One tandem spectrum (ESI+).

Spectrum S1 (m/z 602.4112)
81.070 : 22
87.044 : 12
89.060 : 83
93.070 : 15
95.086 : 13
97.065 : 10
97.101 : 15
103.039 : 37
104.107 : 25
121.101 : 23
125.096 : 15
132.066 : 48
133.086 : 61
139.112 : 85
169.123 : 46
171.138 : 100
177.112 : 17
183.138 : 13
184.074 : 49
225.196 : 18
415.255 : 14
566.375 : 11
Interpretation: By mass alone: 171.138 C10H19O2+, 169.123 C10H17O2+, 139.112 C9H15O+, 133.086 C6H13O3+, 132.066 C5H10NO3+, 125.096 C8H13O+, 121.101 C9H13+, 104.107 C5H14NO+, 103.039 C4H7O3+, 97.101 C7H13+, 97.065 C6H9O+, 95.086 C7H11+, 93.070 C7H9+, 89.060 C4H9O2+, 87.044 C4H7O2+, 81.070 C6H9+. Ranked ion formulas (unconfirmed): C28H60NO12+ 0.42. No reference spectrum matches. RT = 504 s

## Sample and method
Source given for the study: Ocean Environmental Samples
MS platform: Q Exactive
Study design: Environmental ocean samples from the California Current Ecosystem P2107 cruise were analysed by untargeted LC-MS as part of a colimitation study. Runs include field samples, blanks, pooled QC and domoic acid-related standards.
Run details: method: Q Exactive
Dataset: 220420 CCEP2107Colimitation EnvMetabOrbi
Tags: Ocean
MassIVE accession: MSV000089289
